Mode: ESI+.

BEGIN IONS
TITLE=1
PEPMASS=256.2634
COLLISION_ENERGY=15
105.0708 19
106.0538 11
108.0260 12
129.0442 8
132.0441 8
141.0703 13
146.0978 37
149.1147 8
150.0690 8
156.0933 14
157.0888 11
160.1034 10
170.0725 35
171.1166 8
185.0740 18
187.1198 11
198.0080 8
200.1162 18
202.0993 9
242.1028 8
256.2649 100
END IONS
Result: No confident formula. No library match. It comes off at 9.7 min.

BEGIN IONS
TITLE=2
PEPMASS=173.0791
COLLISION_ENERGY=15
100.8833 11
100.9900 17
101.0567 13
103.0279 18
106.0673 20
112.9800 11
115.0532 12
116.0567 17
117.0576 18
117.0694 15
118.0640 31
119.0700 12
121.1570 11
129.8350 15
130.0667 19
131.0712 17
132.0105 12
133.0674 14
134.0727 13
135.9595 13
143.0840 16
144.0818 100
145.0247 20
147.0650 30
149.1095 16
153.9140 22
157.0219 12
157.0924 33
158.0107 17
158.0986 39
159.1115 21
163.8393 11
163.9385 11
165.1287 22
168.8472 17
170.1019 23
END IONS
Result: No confident formula. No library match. It comes off at 10.1 min.

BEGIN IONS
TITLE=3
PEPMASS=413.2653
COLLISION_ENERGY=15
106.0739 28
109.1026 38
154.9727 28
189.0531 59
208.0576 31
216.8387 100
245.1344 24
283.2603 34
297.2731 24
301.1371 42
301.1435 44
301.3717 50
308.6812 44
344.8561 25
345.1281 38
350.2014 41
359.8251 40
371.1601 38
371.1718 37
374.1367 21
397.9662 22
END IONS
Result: Tentative composition C21H37N2O6+. The call may need more than this one scan. Some main peaks are unassigned, so the spectrum may be mixed. The spectrum may be mixed. It comes off at 9.8 min.

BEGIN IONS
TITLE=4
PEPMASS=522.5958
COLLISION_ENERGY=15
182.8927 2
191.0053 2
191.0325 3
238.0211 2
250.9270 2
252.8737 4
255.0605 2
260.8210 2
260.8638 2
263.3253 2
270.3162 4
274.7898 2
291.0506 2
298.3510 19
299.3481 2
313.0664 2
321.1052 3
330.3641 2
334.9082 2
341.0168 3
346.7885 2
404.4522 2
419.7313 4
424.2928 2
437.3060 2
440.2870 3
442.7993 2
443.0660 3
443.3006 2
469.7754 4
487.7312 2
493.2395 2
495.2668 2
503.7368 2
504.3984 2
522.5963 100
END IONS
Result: Tentative composition C36H76N+. It comes off at 9.8 min.

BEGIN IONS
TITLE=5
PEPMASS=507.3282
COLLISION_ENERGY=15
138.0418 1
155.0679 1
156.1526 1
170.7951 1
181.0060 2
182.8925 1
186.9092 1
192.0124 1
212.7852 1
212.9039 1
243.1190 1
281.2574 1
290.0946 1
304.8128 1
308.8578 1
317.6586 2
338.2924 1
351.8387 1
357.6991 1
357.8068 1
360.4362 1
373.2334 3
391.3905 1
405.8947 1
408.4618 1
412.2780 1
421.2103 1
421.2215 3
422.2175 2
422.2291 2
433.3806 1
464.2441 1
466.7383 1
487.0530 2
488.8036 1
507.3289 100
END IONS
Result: Tentative composition C29H47O7+. A better scan would help confirm this. It comes off at 9.1 min.

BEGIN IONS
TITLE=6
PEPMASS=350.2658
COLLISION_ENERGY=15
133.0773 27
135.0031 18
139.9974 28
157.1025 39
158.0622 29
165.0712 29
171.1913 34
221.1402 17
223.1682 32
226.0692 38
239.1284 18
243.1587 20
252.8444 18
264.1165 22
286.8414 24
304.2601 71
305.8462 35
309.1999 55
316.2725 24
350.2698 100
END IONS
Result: Neutral losses: CH2O2 to 304.2601. No confident formula. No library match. It comes off at 9.2 min.

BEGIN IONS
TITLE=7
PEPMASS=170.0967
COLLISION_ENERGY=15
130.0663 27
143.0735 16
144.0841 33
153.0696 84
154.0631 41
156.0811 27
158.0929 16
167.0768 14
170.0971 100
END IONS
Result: Neutral losses: NH3 to 153.0696. Main product ions: 156.0811 C11H10N+, 153.0696 C12H9+, 130.0663 C9H8N+. Tentative composition C12H12N+. It comes off at 10.3 min.

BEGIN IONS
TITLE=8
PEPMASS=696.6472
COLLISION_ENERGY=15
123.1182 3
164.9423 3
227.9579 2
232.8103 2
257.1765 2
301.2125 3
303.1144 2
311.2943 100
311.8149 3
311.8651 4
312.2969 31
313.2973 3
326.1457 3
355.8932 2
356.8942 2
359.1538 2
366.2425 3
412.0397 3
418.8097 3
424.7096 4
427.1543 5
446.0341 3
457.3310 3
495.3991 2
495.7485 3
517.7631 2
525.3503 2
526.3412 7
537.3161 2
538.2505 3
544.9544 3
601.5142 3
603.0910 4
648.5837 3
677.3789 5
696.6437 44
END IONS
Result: Tentative composition C43H86NO5+. It comes off at 10.1 min.
Ranked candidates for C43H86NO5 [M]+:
  2-hydroxyethyl-methyl-bis(2-octadecanoyloxyethyl)azanium, CCCCCCCCCCCCCCCCCC(=O)OCC[N+](C)(CCO)CCOC(=O)CCCCCCCCCCCCCCCCC 0.48
  not listed 0.52

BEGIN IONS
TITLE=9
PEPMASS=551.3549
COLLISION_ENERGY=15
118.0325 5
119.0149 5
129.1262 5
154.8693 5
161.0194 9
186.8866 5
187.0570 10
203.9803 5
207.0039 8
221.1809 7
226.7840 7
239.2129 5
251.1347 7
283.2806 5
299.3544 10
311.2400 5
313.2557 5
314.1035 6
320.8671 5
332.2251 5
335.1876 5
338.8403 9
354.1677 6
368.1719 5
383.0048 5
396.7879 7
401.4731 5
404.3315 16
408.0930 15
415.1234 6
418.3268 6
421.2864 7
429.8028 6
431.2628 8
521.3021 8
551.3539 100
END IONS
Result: Ion formula C29H52NaO8+; adduct and structure open. A better scan would help confirm this. It comes off at 9.1 min.

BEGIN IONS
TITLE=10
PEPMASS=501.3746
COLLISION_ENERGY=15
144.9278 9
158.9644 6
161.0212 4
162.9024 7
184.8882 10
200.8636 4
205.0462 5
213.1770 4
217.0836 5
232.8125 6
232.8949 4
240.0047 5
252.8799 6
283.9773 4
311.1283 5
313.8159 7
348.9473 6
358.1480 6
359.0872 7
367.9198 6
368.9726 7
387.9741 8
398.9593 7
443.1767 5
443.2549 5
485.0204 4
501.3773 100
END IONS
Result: Tentative composition C26H54NaO7+. Another ion of the same compound would help confirm this. It comes off at 10.0 min.

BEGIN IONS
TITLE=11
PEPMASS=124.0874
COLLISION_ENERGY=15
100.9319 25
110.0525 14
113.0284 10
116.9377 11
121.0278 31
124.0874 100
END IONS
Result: Tentative composition C6H10N3+. A better scan would help confirm this. It comes off at 9.8 min.

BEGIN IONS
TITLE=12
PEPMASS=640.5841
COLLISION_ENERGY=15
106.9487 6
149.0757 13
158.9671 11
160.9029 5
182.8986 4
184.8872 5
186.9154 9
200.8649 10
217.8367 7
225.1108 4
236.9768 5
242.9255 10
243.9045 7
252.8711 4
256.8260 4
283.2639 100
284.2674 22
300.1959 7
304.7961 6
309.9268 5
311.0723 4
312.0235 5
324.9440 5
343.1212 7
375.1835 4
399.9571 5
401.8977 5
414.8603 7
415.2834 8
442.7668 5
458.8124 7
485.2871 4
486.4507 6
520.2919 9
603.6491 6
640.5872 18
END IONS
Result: Tentative composition C39H78NO5+. A better scan would help confirm this. It comes off at 9.7 min.

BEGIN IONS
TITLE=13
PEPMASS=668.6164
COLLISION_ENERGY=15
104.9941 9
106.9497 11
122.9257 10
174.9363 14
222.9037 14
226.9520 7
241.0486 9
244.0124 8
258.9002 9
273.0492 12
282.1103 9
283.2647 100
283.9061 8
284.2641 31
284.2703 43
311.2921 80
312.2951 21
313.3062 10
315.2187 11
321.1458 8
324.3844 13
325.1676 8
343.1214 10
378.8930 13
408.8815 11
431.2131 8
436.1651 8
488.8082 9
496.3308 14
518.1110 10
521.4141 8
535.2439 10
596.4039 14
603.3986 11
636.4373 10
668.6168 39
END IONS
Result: Main product ions: 311.2921 C20H39O2+, 283.2647 C18H35O2+. Tentative composition C41H82NO5+. It comes off at 9.9 min.

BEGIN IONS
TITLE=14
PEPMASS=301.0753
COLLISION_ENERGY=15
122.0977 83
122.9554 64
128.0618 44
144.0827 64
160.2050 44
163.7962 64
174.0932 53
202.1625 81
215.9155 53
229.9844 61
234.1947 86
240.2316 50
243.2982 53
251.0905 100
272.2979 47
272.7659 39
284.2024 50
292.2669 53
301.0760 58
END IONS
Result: Ion formula C18H15NaOP+; adduct and structure open. Another ion of the same compound would help confirm this. Some main peaks are unassigned, so the spectrum may be mixed. The spectrum may be mixed. It comes off at 10.2 min.

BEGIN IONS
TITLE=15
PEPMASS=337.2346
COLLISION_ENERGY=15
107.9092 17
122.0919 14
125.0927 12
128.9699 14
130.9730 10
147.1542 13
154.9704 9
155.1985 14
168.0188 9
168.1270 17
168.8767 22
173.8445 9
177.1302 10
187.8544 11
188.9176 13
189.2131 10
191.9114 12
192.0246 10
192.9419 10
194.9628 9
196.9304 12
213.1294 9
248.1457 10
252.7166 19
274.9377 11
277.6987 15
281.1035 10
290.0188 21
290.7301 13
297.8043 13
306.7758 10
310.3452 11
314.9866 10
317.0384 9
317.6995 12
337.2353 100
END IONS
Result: Tentative composition C18H34NaO4+. Another ion of the same compound would help confirm this. Some main peaks are unassigned, so the spectrum may be mixed. It comes off at 9.6 min.

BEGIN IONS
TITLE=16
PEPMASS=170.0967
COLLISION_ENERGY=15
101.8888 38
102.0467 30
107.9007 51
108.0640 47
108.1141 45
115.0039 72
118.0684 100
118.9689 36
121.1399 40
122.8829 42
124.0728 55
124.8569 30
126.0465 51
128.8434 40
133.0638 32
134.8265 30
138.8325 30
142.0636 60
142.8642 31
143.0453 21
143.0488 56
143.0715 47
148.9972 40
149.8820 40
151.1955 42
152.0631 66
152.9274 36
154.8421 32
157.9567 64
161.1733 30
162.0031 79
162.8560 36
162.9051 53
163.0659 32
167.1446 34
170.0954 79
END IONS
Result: Ion formula C12H12N+; adduct and structure open. A better scan would help confirm this. Some main peaks are unassigned, so the spectrum may be mixed. It comes off at 9.4 min.

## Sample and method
MS platform: Waters SYNAPT G2-S
